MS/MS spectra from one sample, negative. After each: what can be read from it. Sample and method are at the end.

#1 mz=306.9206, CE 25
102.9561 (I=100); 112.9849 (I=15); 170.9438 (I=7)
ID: Reads as inorganic or metal-containing ion. A better scan would help confirm this. Elutes at 18.6 min.

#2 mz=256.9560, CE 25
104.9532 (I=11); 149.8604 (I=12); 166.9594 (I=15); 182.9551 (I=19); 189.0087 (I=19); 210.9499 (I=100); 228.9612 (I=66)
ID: Reads as inorganic or metal-containing ion. Elutes at 18.4 min.

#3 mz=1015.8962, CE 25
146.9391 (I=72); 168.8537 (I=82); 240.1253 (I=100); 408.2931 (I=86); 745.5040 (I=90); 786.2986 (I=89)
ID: Ion formula probably C64H119O8-. A better scan would help confirm this. Some main peaks are unassigned, so the spectrum may be mixed. Elutes at 18.5 min.

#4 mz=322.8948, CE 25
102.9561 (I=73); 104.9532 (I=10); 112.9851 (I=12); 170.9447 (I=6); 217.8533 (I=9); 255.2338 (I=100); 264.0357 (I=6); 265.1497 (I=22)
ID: Reads as inorganic or metal-containing ion. The spectrum may be mixed. Elutes at 18.6 min.

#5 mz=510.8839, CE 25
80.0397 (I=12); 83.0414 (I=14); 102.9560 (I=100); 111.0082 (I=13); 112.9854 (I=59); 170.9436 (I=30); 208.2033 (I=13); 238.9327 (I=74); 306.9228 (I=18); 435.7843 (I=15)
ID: Reads as inorganic or metal-containing ion. Elutes at 18.6 min.

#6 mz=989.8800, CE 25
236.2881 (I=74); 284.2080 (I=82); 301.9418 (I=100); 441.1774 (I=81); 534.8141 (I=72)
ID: Ion formula probably C62H117O8-. Some main peaks are unassigned, so the spectrum may be mixed. Elutes at 18.5 min.

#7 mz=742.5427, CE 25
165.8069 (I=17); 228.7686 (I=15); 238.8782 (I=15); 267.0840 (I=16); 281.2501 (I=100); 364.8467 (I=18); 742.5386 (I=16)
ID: Ion C41H77NO8P-, likely [M-H]- of C41H78NO8P; structure open. Likely class: Glycerophospholipids. Elutes at 18.4 min.
Peaks: 281.2501 = C18H33O2-; 742.5386 = C41H77NO8P- precursor

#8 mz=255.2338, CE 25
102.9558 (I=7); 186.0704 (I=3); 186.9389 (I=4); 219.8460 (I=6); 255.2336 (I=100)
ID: Ion formula probably C16H31O2-. A better scan would help confirm this. Elutes at 18.4 min.

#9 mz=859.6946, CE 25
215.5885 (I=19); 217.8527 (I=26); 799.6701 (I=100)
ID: Ion formula probably C48H96N2O8P-. A better scan would help confirm this. Elutes at 18.6 min.

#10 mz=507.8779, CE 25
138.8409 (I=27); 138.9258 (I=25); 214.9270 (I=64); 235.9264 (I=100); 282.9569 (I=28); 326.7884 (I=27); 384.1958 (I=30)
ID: Reads as inorganic or metal-containing ion. Elutes at 18.6 min.

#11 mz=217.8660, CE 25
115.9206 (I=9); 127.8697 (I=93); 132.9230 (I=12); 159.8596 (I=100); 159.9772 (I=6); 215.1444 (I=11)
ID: Reads as inorganic or metal-containing ion. Elutes at 18.5 min.

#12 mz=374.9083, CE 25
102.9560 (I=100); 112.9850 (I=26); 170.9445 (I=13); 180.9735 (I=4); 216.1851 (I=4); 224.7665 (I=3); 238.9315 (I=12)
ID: Likely salt cluster ion: C5H5O10ClNa5-. Elutes at 18.6 min.

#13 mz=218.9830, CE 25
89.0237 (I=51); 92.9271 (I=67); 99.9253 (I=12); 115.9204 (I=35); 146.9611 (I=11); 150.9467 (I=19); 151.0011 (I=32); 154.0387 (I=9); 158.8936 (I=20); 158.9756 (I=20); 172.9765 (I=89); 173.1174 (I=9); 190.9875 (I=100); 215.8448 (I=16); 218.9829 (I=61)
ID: Reads as inorganic or metal-containing ion. Elutes at 18.6 min.

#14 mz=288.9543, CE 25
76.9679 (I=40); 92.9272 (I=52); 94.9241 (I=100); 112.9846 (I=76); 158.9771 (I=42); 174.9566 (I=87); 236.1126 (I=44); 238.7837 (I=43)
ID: Reads as inorganic or metal-containing ion. Elutes at 18.5 min.

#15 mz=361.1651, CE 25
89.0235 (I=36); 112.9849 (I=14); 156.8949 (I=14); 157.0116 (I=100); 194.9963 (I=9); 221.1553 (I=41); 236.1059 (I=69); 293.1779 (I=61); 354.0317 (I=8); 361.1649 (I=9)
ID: Ion formula probably C18H26NaO6-. Another ion of the same compound would help confirm this. Elutes at 18.6 min.
Peaks: 157.0116 = C4H6NaO5-; 221.1553 = C14H21O2-; 236.1059 = C13H16O4-•; 361.1649 = C18H26NaO6- precursor

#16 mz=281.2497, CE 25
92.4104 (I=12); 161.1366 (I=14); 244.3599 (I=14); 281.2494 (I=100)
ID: Composition C18H33O2-; not identified further. May be an in-source fragment. Elutes at 18.4 min.

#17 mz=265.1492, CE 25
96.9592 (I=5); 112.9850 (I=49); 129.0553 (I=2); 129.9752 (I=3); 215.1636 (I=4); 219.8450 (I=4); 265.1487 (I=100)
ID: Ion formula probably C12H25O4S-. Elutes at 18.6 min.

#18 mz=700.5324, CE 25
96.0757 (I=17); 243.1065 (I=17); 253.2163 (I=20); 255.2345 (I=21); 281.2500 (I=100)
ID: Ion C39H75NO7P-, likely [M-H]- of C39H76NO7P; structure open. Likely class: Glycerophospholipids. Elutes at 18.4 min.
Peaks: 255.2345 = C16H31O2-; 281.2500 = C18H33O2-
Candidates for C39H76NO7P [M-H]-, with the chance of each: CCCCCCCCC=CCCCCCCCC(=O)OC(COC(=O)CCCCCCCCCCCCCCC)COP(=O)(O)CCN (0.22); none of these (0.78)

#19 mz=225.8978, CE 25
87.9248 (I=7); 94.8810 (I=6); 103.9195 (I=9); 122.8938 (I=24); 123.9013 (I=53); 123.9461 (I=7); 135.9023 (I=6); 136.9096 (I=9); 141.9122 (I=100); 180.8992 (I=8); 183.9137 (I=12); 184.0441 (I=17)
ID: Reads as inorganic or metal-containing ion. Elutes at 18.6 min.

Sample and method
Species: Homo sapiens
Mass spectrometer: ABI Sciex 6600 TripleTOF
Genotype: wild type
Material: Cultured cells
Strain: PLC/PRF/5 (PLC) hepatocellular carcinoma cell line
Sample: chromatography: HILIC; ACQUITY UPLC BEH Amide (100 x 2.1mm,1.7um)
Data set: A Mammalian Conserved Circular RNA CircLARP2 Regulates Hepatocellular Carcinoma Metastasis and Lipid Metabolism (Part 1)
